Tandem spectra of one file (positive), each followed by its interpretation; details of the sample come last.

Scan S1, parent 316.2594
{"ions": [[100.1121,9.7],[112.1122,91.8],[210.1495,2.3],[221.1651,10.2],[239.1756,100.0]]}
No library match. Formula candidates: C16H34N3O3+ 0.78. The first would be C16H33N3O3 as [M+H]+. If C16H34N3O3+: peaks explained: 239.1756 C13H23N2O2+, 221.1651 C13H21N2O+, 112.1122 C7H14N+, 100.1121 C6H14N+. Elutes at 259 s.

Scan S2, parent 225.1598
{"ions": [[98.0965,100.0,"C6H12N+"],[100.0759,11.4,"C5H10NO+"],[101.9499,6.4],[111.0441,5.7,"C6H7O2+"],[113.9637,10.7],[114.9650,4.8],[119.9606,4.1],[128.0706,15.4,"C6H10NO2+ (loss of C6H11N)"],[131.9745,4.7],[132.9758,2.1],[137.9710,3.8],[141.9591,5.6],[142.9608,4.0],[156.9756,2.8],[159.9694,9.6],[160.9289,4.9],[160.9716,7.0],[160.9869,6.3],[180.1385,22.2,"C11H18NO+ (loss of CH3NO)"],[208.1333,36.6,"C12H18NO2+ (loss of NH3)"],[225.1595,4.6,"precursor"]]}
Ion formula C12H21N2O2+; adduct and structure open. This scan alone may not settle the call. (p = 0.95). Elutes at 263 s.

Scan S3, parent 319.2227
{"ions": [[111.0442,3.2],[114.0915,100.0,"C6H12NO+"],[115.0754,2.2],[129.0547,2.2],[132.1022,2.6],[143.0704,2.6],[161.0812,2.3],[214.1435,2.8],[224.1279,2.8],[242.1387,10.4,"C12H20NO4+ (loss of C3H11NO)"],[274.1653,25.6,"C13H24NO5+ (loss of C2H7N)"]]}
Tentative composition C15H31N2O5+. (p = 0.63). Elutes at 289 s.

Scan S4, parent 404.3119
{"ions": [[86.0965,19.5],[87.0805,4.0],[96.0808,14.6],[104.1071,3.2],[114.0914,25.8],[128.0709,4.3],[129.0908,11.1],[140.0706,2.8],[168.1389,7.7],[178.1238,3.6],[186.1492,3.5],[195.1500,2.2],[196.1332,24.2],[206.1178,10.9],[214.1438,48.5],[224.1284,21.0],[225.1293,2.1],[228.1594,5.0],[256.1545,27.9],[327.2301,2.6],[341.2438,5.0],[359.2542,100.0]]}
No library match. Formula candidates: C20H42N3O5+ 0.37. Losses from the precursor: C2H7N to 359.2542. Low-mass fragments fit 129.0908 C7H13O2+, 114.0914 C6H12NO+, 96.0808 C6H10N+, 86.0965 C5H12N+. Commonly read as 86.0965 (leucine or isoleucine immonium), though other structures fit. Elutes at 301 s.

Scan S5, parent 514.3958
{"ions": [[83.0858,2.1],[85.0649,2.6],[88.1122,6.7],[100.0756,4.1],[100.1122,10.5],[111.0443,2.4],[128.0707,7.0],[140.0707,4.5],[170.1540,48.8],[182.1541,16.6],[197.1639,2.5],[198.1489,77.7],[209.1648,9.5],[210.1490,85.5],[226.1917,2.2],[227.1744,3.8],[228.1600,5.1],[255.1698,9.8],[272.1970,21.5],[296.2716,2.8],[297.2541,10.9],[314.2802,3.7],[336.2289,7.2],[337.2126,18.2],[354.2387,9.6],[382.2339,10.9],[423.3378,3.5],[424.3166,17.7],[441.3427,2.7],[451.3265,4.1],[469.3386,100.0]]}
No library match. No confident formula. Losses from the precursor: C2H7N to 469.3386. Low-mass fragments fit 170.1540 C10H20NO+, 128.0707 C6H10NO2+, 100.1122 C6H14N+, 88.1122 C5H14N+. Elutes at 388 s.

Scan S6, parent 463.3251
{"ions": [[237.1576,20.8,"C11H22N2NaO2+"],[249.1575,52.7,"C12H22N2NaO2+"],[463.3256,100.0,"precursor"]]}
Tentative composition C23H44N4NaO4+. Likely class: Carboxylic acids and derivatives. (p = 0.89). Elutes at 443 s.
Candidates for C23H44N4O4 [M+Na]+, with the chance of each: CCC(CC(C)C(=O)NCNC(=O)C(C)CC(CC)C(=O)NC(C)C)C(=O)NC(C)C, p=0.14; something else, p=0.86

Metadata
Source given for the study: environmental samples
Acquired on: Q Exactive
Run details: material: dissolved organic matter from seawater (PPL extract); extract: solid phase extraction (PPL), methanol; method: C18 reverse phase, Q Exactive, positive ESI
Data set: Lab ETNP 2017 and 2018
Keywords: DOM, marine metabolomes
Repository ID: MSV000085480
